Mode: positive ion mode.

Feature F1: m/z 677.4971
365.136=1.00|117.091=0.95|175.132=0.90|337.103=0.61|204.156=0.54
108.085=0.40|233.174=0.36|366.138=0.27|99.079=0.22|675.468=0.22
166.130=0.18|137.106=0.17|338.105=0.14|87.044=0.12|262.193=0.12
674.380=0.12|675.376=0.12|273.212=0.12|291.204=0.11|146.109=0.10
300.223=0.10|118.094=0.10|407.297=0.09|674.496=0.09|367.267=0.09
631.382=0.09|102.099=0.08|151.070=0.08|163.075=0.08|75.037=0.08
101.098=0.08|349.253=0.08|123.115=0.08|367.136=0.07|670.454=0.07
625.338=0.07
Tentative composition C40H69O8+. A better scan would help confirm this. Observed at 8.0 min.

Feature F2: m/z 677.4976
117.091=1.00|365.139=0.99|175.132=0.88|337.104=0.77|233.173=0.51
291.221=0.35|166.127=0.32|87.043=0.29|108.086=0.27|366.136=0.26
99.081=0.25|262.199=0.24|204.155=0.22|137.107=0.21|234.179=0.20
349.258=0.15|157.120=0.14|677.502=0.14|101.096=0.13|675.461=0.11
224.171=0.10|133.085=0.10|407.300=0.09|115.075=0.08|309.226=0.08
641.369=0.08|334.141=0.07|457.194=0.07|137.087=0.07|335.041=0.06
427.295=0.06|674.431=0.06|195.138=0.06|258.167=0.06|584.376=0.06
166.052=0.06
Tentative composition C40H69O8+. A better scan would help confirm this. Observed at 8.0 min.

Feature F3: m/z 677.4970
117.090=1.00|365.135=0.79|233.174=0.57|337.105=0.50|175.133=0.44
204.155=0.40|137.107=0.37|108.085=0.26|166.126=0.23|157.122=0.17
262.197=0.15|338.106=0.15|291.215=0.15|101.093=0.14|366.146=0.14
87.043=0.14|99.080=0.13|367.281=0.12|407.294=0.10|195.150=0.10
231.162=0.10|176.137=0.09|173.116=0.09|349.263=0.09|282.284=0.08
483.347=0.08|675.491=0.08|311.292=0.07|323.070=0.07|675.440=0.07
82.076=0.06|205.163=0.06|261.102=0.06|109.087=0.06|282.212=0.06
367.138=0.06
Tentative composition C40H69O8+. A better scan would help confirm this. Observed at 8.0 min.

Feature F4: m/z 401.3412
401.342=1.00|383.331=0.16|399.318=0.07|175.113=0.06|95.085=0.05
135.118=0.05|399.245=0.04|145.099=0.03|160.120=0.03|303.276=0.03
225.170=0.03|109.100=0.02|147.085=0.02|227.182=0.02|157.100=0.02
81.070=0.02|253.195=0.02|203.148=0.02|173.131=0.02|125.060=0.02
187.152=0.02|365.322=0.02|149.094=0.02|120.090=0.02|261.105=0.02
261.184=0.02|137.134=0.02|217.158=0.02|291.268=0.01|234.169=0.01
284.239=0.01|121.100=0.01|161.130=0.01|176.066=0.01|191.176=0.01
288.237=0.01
Ion formula C27H45O2+; adduct and structure open. Observed at 8.0 min.

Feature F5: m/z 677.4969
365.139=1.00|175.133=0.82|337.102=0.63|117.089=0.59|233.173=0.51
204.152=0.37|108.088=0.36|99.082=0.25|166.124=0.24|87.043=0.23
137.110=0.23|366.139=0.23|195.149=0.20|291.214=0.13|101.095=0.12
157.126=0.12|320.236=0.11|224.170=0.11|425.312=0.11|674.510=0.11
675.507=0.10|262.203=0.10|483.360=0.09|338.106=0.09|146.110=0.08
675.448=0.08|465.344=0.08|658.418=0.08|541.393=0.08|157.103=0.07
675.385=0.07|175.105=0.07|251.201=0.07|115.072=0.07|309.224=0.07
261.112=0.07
Tentative composition C40H69O8+. A better scan would help confirm this. Observed at 8.0 min.

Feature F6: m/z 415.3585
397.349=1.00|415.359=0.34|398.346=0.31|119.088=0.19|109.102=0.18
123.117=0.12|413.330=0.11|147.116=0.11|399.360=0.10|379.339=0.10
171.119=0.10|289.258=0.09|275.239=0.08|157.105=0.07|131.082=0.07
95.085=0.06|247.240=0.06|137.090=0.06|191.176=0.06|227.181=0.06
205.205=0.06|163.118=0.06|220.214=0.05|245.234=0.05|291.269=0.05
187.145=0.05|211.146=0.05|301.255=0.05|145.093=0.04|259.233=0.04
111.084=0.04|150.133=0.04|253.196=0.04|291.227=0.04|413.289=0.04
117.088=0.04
Tentative composition C28H47O2+. A better scan would help confirm this. Observed at 8.1 min.

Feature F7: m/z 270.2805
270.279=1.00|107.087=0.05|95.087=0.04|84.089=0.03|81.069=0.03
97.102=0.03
Tentative composition C17H36NO+. A better scan would help confirm this. Observed at 8.1 min.

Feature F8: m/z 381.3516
381.352=1.00 (C28H45+ (precursor))|145.100=0.18 (C11H13+)|159.115=0.08|81.070=0.08 (C6H9+)|133.099=0.08
147.116=0.07 (C11H15+)|105.069=0.06 (C8H9+)|109.100=0.06 (C8H13+)|241.195=0.05 (C18H25+)|213.163=0.04 (C16H21+)
111.117=0.04 (C8H15+)|115.055=0.03 (C9H7+)|161.133=0.03 (C12H17+)|117.067=0.03|255.209=0.03
173.133=0.03 (C13H17+)|199.150=0.03|128.063=0.03|119.088=0.03|146.108=0.03 (C11H14+•)
137.130=0.03|123.117=0.03 (C9H15+)|95.087=0.03|131.087=0.02|135.116=0.02 (C10H15+)
163.147=0.02|233.226=0.02 (C17H29+)|93.071=0.02|187.152=0.02|152.149=0.02
177.161=0.02|276.278=0.02|315.248=0.02|83.084=0.02|223.842=0.02
221.228=0.02
Tentative composition C28H45+. (p = 0.67). Observed at 8.1 min.

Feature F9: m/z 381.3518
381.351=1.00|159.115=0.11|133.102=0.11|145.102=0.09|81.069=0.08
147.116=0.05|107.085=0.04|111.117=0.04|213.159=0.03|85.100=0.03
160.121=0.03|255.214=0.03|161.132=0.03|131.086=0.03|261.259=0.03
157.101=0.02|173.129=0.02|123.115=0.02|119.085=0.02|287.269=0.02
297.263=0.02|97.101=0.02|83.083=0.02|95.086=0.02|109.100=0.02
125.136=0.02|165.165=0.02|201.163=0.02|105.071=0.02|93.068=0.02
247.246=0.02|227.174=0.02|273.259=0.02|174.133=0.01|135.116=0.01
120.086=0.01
Tentative composition C28H45+. A better scan would help confirm this. Observed at 8.1 min.

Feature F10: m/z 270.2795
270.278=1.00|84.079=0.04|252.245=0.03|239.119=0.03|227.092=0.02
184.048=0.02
Tentative composition C17H36NO+. Observed at 8.1 min.

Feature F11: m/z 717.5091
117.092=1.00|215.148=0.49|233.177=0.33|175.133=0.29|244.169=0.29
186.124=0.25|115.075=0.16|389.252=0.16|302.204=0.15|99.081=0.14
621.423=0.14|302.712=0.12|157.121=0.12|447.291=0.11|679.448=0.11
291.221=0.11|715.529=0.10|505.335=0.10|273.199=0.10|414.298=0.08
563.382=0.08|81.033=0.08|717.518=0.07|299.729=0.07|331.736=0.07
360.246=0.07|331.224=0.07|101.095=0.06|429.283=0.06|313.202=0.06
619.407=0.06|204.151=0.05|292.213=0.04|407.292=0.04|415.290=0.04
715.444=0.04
Fragments with one fitting formula: 117.092 C6H13O2+, 99.081 C6H11O+. Observed at 8.2 min.

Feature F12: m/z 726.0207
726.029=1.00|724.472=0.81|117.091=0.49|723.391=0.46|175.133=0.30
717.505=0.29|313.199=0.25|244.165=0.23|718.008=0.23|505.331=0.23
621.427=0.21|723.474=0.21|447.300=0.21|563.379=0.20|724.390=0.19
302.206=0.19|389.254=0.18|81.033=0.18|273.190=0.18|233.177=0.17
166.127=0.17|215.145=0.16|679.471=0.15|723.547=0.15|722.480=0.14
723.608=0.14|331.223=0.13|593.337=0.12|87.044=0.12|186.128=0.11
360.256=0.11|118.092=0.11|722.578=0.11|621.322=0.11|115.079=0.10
Fragments with one fitting formula: 117.091 C6H13O2+, 87.044 C4H7O2+. Observed at 8.2 min.

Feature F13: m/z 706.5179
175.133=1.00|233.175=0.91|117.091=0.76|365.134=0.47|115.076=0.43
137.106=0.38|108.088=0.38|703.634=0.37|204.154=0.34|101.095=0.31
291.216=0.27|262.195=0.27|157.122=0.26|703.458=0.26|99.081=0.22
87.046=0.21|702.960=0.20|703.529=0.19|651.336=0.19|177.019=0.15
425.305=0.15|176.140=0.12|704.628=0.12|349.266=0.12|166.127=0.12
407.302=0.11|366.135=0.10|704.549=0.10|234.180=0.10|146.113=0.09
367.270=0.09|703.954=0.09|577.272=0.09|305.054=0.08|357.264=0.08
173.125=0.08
Fragments with one fitting formula: 157.122 C9H17O2+, 137.106 C8H13N2+, 115.076 C6H11O2+, 99.081 C6H11O+. Observed at 8.2 min.

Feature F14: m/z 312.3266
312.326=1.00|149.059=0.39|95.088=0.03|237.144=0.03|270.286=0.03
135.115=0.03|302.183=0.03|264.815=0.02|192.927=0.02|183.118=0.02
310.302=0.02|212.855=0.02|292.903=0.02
Tentative composition C20H42NO+. A better scan would help confirm this. Observed at 8.2 min.

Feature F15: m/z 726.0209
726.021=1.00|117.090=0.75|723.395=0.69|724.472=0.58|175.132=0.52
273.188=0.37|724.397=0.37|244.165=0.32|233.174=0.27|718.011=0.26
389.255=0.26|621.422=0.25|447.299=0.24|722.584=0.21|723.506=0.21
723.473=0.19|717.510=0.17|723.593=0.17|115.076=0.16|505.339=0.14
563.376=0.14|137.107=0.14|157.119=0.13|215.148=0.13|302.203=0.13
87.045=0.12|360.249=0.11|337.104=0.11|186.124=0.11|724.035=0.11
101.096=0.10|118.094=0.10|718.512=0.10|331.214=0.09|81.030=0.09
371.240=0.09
Fragments with one fitting formula: 137.107 C8H13N2+, 115.076 C6H11O2+, 87.045 C4H7O2+. Observed at 8.2 min.

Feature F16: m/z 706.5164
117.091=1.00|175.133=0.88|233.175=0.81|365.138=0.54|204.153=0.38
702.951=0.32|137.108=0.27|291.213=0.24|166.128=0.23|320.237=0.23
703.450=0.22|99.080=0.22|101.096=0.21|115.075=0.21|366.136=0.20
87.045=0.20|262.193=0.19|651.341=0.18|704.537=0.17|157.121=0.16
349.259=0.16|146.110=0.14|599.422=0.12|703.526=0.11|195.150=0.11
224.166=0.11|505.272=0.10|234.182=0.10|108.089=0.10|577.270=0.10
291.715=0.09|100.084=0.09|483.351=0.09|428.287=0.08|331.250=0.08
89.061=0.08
Fragments with one fitting formula: 137.108 C8H13N2+, 117.091 C6H13O2+, 101.096 C6H13O+. Observed at 8.2 min.

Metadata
Sample origin: Homo sapiens
Instrument: maXis
Material: feces
Dataset: Danone fermentation study
Keywords: fecal, fermentation, fermented foods
Accession: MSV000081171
